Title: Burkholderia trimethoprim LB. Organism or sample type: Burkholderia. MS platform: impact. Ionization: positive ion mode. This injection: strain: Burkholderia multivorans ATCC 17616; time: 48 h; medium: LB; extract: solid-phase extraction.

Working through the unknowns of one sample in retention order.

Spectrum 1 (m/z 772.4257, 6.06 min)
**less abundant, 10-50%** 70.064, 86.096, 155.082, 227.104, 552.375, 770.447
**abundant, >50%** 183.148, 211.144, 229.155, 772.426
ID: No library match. No formula scored well. Fragments with one fitting formula: 86.096 C5H12N+, 70.064 C4H8N+. Often a marker: 86.096 (leucine or isoleucine immonium), 70.064 (proline immonium); isomers are possible.

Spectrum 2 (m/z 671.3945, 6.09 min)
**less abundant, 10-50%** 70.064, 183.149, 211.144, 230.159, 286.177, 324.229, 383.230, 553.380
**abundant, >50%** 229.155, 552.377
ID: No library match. No formula scored well. Fragments with one fitting formula: 70.064 C4H8N+.

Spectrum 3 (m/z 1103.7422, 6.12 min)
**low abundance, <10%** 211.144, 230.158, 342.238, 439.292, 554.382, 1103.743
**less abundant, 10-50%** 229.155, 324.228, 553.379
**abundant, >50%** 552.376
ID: Ion formula C56H99N10O12+; adduct and structure open. Some main peaks are unassigned, so the spectrum may be mixed.

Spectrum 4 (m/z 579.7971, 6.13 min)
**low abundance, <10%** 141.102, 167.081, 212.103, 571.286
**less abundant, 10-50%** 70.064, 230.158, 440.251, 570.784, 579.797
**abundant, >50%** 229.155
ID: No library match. No formula scored well. Fragments with one fitting formula: 70.064 C4H8N+. Often a marker: 70.064 (proline immonium); isomers are possible.

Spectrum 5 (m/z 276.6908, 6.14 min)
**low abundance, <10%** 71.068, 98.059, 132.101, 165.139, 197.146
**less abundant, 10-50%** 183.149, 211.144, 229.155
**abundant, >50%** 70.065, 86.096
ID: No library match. No formula scored well. Fragments with one fitting formula: 70.065 C4H8N+. Often a marker: 70.065 (proline immonium); isomers are possible.

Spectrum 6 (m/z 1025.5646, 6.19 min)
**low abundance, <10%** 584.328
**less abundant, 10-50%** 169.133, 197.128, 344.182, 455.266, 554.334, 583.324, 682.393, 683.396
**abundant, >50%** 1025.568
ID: Ion formula probably C50H77N10O13+. Confidence 0.52.
Peak formulas, by exact mass: 1025.568 = C50H77N10O13+ precursor; 197.128 = C10H17N2O2+; 169.133 = C9H17N2O+

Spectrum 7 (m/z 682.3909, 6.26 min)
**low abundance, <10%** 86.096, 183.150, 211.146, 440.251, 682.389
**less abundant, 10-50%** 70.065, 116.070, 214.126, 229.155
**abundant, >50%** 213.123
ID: Ion formula probably C35H52N7O7+. Another ion of the same compound would help confirm this. Confidence 0.65.
Peak formulas, by exact mass: 682.389 = C35H52N7O7+ precursor; 229.155 = C11H21N2O3+; 213.123 = C10H17N2O3+; 116.070 = C5H10NO2+; 86.096 = C5H12N+; 70.065 = C4H8N+

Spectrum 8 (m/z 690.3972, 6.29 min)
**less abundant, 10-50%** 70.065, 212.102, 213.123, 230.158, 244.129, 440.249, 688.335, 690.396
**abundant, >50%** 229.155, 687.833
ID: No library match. No formula scored well. Fragments with one fitting formula: 70.065 C4H8N+. Often a marker: 70.065 (proline immonium); isomers are possible.

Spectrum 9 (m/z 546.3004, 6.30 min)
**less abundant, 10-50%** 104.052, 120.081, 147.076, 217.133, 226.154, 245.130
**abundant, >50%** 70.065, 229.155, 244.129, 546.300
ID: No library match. No formula scored well. Fragments with one fitting formula: 70.065 C4H8N+. Often a marker: 70.065 (proline immonium); isomers are possible.

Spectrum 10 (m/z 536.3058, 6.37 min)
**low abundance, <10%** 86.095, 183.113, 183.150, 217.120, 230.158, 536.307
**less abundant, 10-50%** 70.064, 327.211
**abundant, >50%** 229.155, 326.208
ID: Ion formula probably C26H42N5O7+. Confidence 0.66.
Peak formulas, by exact mass: 536.307 = C26H42N5O7+ precursor; 326.208 = C16H28N3O4+; 229.155 = C11H21N2O3+; 217.120 = C9H17N2O4+; 183.113 = C9H15N2O2+; 86.095 = C5H12N+; 70.064 = C4H8N+

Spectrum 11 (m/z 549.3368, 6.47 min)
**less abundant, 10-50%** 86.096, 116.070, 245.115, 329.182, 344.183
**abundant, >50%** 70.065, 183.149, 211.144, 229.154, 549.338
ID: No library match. Ranked ion formulas (unconfirmed): C30H49N2O5S+ 0.09. Fragments with one fitting formula: 116.070 C5H10NO2+, 86.096 C5H12N+, 70.065 C4H8N+. Often a marker: 86.096 (leucine or isoleucine immonium), 70.065 (proline immonium); isomers are possible.

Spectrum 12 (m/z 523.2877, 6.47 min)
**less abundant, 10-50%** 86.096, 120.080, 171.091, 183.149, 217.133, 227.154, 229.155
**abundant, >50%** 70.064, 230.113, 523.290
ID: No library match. No formula scored well. Fragments with one fitting formula: 86.096 C5H12N+, 70.064 C4H8N+. Often a marker: 86.096 (leucine or isoleucine immonium), 70.064 (proline immonium); isomers are possible.

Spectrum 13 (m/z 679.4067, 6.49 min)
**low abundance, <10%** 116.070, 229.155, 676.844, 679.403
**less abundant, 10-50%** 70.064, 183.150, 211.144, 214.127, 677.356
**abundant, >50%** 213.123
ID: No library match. No formula scored well. Fragments with one fitting formula: 116.070 C5H10NO2+, 70.064 C4H8N+. Often a marker: 70.064 (proline immonium); isomers are possible.

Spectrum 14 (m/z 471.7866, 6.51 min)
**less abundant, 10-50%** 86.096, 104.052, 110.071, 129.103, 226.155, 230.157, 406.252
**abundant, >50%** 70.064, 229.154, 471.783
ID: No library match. No formula scored well. Fragments with one fitting formula: 86.096 C5H12N+, 70.064 C4H8N+. Often a marker: 86.096 (leucine or isoleucine immonium), 70.064 (proline immonium); isomers are possible.

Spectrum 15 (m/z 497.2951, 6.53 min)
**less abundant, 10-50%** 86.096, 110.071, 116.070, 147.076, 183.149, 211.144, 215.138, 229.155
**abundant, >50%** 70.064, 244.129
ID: Ion formula probably C24H41N4O7+. Confidence 0.56.
Peak formulas, by exact mass: 244.129 = C10H18N3O4+; 229.155 = C11H21N2O3+; 215.138 = C10H19N2O3+; 147.076 = C5H11N2O3+; 116.070 = C5H10NO2+; 110.071 = C5H8N3+; 86.096 = C5H12N+; 70.064 = C4H8N+
